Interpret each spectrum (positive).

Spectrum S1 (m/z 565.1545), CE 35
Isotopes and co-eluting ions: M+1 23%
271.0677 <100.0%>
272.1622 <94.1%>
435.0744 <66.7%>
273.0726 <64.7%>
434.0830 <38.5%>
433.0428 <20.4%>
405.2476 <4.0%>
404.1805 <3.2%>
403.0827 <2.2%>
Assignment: Best ion formula, uncertain: C26H29O14+. A better scan would help confirm this. Retention 2769 s.

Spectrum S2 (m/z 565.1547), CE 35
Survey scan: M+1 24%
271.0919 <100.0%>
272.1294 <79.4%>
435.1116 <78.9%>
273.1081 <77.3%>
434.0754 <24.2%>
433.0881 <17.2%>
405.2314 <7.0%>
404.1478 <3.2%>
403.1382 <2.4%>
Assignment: Best ion formula, uncertain: C26H29O14+. A better scan would help confirm this. Much of the strong signal is not assigned to this ion. Retention 2771 s.

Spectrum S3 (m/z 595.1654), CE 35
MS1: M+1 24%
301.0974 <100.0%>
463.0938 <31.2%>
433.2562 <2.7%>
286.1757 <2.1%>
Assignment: Composition C27H31O15+; not identified further. A better scan would help confirm this. Much of the strong signal is not assigned to this ion. Retention 2779 s.

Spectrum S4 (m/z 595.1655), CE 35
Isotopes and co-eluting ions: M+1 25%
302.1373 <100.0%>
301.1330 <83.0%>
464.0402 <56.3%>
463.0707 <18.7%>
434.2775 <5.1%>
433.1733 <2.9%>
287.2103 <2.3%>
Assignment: Composition C27H31O15+; not identified further. A better scan would help confirm this. Much of the strong signal is not assigned to this ion. Retention 2780 s.

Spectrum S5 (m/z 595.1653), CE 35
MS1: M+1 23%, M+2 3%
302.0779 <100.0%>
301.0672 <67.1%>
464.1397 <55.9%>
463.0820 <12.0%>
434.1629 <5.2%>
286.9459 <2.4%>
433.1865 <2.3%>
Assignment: Composition C27H31O15+; not identified further. A better scan would help confirm this. Retention 2782 s.

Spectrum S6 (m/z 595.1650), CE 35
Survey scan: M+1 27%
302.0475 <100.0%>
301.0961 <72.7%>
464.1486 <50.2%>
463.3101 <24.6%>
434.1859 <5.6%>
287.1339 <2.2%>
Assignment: Best ion formula, uncertain: C27H31O15+. Estimated probability 0.66. Retention 2783 s.
Assigned peaks: 464.1486 = C26H24O8+•

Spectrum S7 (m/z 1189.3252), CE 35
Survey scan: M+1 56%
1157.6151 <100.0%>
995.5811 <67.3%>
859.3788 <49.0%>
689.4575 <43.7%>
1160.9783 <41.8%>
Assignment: Best ion formula, uncertain: C54H61O30+. A better scan would help confirm this. Much of the strong signal is not assigned to this ion. Retention 2785 s.

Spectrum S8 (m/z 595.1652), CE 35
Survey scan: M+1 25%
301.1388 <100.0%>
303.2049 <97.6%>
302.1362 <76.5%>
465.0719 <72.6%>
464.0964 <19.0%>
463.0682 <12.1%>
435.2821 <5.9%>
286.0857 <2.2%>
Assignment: Best ion formula, uncertain: C27H31O15+. A better scan would help confirm this. Much of the strong signal is not assigned to this ion. Retention 2786 s.

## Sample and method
Listed for the study as a whole: Petroselinum crispum, blank sample
Acquired on: LTQ-FT (Thermo Fisher Scientific)
Sample: cultivar: Paramount; organism: Petroselinum crispum; tissue: shoot; treatment: greenhouse grown, 15N labeled
Project: LC-MS analysis of parsley
